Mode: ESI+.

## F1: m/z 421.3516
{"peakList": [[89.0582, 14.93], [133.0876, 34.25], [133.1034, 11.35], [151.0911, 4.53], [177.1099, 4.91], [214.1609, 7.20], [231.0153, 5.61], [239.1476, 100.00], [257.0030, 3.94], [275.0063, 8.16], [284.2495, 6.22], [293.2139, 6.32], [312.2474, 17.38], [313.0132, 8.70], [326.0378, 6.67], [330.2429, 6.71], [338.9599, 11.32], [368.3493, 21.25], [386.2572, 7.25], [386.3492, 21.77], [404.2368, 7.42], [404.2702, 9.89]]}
Ion C23H49O6+, likely [M+H]+ of C23H48O6; structure open. RT 127 s.

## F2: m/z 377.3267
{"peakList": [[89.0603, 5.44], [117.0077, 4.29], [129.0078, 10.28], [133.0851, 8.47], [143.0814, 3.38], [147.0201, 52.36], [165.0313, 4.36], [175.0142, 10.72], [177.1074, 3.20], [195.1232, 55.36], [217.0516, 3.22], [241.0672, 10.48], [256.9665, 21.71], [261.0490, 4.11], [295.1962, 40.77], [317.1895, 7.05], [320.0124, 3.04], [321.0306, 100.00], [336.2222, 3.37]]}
Best ion formula, uncertain: C21H45O5+. RT 132 s.

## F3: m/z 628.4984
{"peakList": [[89.0602, 1.59, "C4H9O2+"], [133.0859, 3.46, "C6H13O3+"], [177.1105, 2.09], [221.1382, 0.77, "C10H21O5+"], [285.2780, 0.58, "C18H37O2+"], [415.2530, 13.59, "C18H39O10+"], [465.2393, 1.68], [487.2782, 3.20], [544.3364, 2.33], [546.3531, 9.60], [568.3273, 0.79], [568.3459, 0.94], [574.3536, 0.53], [592.3788, 0.66], [610.3715, 0.70], [611.3834, 0.51], [611.4733, 7.15, "C32H67O10+ (loss of NH3)"], [628.4977, 100.00, "C32H70NO10+ precursor"]]}
Ion C32H70NO10+, likely [M+NH4]+ of C32H66O10; structure open. This scan alone may not settle the call. Confidence 0.70. RT 146 s.
Structure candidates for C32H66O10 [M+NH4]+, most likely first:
- CCCCCCCCCCCCCCOCCOCCOCCOCCOCCOCCOCCOCCOCCO: 0.34
- none of these: 0.66

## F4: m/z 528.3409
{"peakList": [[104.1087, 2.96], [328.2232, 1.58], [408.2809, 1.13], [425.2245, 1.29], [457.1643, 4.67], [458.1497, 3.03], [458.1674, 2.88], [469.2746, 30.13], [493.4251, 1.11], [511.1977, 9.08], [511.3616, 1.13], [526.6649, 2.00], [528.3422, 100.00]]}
Best ion formula, uncertain: C26H52NNaO6P+. This scan alone may not settle the call. RT 135 s.

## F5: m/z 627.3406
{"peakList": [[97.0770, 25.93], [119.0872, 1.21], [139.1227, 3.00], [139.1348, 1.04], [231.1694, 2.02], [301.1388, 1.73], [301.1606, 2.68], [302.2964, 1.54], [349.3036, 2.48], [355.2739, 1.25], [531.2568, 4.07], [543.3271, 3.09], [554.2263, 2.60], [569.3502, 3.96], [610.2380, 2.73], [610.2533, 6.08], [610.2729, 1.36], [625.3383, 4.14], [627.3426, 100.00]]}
Low-mass fragments fit 139.1227 C8H15N2+, 97.0770 C5H9N2+. Formula: undetermined. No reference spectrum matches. RT 133 s.

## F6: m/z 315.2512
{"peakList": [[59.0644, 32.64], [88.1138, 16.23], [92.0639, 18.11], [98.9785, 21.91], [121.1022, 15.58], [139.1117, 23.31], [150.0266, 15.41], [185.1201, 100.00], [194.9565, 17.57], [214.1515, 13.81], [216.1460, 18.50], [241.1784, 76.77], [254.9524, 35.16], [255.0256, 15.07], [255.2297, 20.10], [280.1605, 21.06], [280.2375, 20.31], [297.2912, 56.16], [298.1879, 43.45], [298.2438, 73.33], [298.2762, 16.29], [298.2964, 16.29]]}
Precursor loses C2H4O2 to 255.2297. Formula: undetermined. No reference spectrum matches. RT 144 s.

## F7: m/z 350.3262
{"peakList": [[89.0603, 20.70], [133.0855, 7.70], [151.0964, 100.00, "C6H15O4+ (loss of C13H29N)"], [333.2987, 43.33, "C19H41O4+ (loss of NH3)"], [350.3249, 42.02, "C19H44NO4+ precursor"]]}
Tentatively 2-[2-(2-tridecoxyethoxy)ethoxy]ethanol, CCCCCCCCCCCCCOCCOCCOCCO or a related isomer (C19H40O4, [M+NH4]+). Likely class: Organooxygen compounds. Confidence 0.51. RT 137 s.
Structure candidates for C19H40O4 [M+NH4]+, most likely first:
- 2-[2-(2-tridecoxyethoxy)ethoxy]ethanol, CCCCCCCCCCCCCOCCOCCOCCO: 0.51
- none of these: 0.49

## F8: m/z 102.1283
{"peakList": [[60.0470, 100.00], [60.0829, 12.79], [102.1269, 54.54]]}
Best ion formula, uncertain: C6H16N+. RT 147 s.

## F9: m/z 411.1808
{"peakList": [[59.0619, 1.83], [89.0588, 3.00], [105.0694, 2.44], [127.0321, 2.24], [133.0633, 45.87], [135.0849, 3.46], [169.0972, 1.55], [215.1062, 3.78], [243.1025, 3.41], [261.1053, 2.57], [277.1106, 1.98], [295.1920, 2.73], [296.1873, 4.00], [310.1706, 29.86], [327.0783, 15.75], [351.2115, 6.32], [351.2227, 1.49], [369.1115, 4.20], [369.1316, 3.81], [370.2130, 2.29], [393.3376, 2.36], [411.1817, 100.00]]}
Low-mass fragments fit 105.0694 C8H9+, 89.0588 C4H9O2+. Formula: undetermined. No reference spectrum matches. RT 132 s.

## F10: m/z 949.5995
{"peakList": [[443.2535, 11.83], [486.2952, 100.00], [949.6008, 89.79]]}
Tentatively the lipid LPE O-18:2 (C23H46NO6P, [2M+Na]+). This ion alone may not settle the call. Confidence 0.65. RT 134 s.

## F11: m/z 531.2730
{"peakList": [[119.0863, 74.71, "C9H11+"], [133.0650, 17.65, "C9H9O+"], [235.1487, 6.19, "C18H19+"], [243.1020, 3.70, "C15H15O3+"], [263.1285, 10.41, "C15H19O4+"], [307.1180, 9.87, "C16H19O6+"], [397.2013, 17.70, "C24H29O5+ (loss of C9H10O)"], [411.1814, 15.05, "C24H27O6+ (loss of C9H12)"], [531.2744, 100.00, "C33H39O6+ precursor"]]}
Best ion formula, uncertain: C33H39O6+. This ion alone may not settle the call. Confidence 0.79. RT 130 s.

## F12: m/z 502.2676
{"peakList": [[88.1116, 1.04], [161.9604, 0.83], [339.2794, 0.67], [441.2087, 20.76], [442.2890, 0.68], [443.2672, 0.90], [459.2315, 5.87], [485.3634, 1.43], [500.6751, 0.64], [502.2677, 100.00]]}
Ion formula C23H46KNO6P+; adduct and structure open. This ion alone may not settle the call. RT 132 s.

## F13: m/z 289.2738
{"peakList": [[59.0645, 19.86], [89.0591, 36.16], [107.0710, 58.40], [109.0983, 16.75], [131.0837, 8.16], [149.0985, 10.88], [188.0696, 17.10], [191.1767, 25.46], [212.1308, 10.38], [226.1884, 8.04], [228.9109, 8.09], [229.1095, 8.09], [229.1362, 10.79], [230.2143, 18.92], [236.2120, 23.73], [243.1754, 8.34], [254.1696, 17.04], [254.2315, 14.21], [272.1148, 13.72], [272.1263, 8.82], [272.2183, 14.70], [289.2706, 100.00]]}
Low-mass fragments fit 107.0710 C4H11O3+, 89.0591 C4H9O2+. Possible markers: 89.0591 (polyethylene glycol unit). Formula: undetermined. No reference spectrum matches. RT 142 s.

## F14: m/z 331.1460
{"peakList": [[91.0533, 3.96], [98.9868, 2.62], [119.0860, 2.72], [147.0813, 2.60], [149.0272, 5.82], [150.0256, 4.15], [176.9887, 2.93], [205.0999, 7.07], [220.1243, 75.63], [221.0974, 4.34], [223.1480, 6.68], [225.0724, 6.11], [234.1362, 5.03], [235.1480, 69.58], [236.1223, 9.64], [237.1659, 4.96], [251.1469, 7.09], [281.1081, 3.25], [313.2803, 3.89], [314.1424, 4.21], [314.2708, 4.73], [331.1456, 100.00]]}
Tentative formulas, best first: C18H23N2O2S+ (79% of fragment height). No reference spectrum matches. RT 145 s.

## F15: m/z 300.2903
{"peakList": [[57.0729, 1.89], [62.0626, 8.90], [70.0692, 0.93], [71.0874, 1.06], [95.0845, 1.35, "C7H11+"], [107.0897, 1.81], [109.1044, 1.22], [121.1072, 1.40], [130.9371, 1.90], [240.0044, 2.38], [241.1208, 1.15], [247.2465, 1.17], [252.2704, 1.51, "C17H34N+ (loss of CH4O2)"], [256.2542, 1.19], [264.2699, 1.03, "C18H34N+ (loss of 2 H2O)"], [265.2112, 3.54], [282.2786, 13.71, "C18H36NO+ (loss of H2O)"], [283.1682, 1.74], [283.1839, 1.92], [283.2288, 3.12], [283.2621, 13.95, "C18H35O2+ (loss of NH3)"], [300.2902, 100.00, "C18H38NO2+ precursor"]]}
Tentatively Palmitoylethanolamide, CCCCCCCCCCCCCCCC(=O)NCCO or a related isomer (C18H37NO2, [M+H]+). Confidence 0.52. RT 139 s.
Structure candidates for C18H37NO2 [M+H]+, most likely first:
- Palmitoylethanolamide, CCCCCCCCCCCCCCCC(=O)NCCO: 0.52
- none of these: 0.48

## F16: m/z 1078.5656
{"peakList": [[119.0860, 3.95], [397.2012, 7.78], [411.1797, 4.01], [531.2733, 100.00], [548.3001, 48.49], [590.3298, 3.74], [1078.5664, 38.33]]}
Best ion formula, uncertain: C66H80NO12+. This ion alone may not settle the call. Much of the strong signal is not assigned to this ion. RT 131 s.

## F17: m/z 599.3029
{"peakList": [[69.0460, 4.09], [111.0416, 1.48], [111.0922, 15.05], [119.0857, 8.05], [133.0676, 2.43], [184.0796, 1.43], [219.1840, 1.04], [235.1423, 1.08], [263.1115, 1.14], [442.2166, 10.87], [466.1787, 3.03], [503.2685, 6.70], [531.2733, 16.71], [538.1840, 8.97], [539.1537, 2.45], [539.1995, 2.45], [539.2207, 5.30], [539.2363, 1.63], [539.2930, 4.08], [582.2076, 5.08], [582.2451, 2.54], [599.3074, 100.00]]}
Low-mass fragments fit 119.0857 C9H11+, 111.0922 C6H11N2+. Formula: undetermined. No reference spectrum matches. RT 133 s.

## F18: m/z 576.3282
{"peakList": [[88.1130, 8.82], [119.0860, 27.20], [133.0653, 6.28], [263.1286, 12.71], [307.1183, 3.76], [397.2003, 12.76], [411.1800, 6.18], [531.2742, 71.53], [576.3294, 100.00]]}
Precursor loses C2H7N to 531.2742. Low-mass fragments fit 119.0860 C9H11+, 88.1130 C5H14N+. Tentative formulas, best first: C28H51NO9P+ (96% of fragment height). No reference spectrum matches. RT 126 s.

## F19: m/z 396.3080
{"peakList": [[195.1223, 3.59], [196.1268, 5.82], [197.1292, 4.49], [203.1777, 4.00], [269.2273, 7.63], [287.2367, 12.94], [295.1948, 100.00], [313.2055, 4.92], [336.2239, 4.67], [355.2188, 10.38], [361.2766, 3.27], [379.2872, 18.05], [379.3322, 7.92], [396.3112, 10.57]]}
Ion formula C23H42NO4+; adduct and structure open. This scan alone may not settle the call. Much of the strong signal is not assigned to this ion. RT 134 s.

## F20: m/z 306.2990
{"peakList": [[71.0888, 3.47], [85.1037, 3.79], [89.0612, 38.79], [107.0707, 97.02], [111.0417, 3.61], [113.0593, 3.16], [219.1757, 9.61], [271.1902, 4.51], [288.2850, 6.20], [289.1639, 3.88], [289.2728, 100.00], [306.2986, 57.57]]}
Precursor loses NH3 to 289.2728. Low-mass fragments fit 107.0707 C4H11O3+. Formula: undetermined. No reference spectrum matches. RT 144 s.

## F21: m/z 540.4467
{"peakList": [[89.0608, 5.89], [133.0859, 13.10], [177.1120, 6.48], [221.1382, 1.97], [239.1491, 1.91], [283.1756, 2.27, "C12H27O7+"], [327.2014, 53.61, "C14H31O8+"], [523.4182, 12.13, "C28H59O8+ (loss of NH3)"], [540.4462, 100.00, "C28H62NO8+ precursor"]]}
Ion C28H62NO8+, likely [M+NH4]+ of C28H58O8; structure open. Confidence 0.87. RT 143 s.
Structure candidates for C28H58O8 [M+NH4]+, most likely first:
- CCCCCCCCCCCCCCOCCOCCOCCOCCOCCOCCOCCO: 0.26
- CCCCCCCCCCCCC(C)OCCOCCOCCOCCOCCOCCOCCO (in silico): 0.06
- none of these: 0.68

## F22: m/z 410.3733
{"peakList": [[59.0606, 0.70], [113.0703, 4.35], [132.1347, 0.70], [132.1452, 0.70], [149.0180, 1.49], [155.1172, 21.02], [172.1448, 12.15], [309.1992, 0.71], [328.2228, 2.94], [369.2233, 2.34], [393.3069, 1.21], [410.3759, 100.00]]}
Tentative formulas, best first: C24H48N3O2+ (58% of fragment height). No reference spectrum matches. RT 145 s.

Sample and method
Sample origin: Mus musculus
Study design: Male C57BL6 mice were fed control or high-fat diet, some given streptozotocin, and some switched back from high-fat to control chow (diet reversal). Plasma, sciatic nerve and dorsal root ganglia were collected at 16 or 24 weeks of age to study effects on neuropathy by lipidomics.
Run details: time: 24 weeks of age; material: sciatic nerve; treatment: high-fat diet plus streptozotocin, diet reversed to control; strain: C57BL/6
Title: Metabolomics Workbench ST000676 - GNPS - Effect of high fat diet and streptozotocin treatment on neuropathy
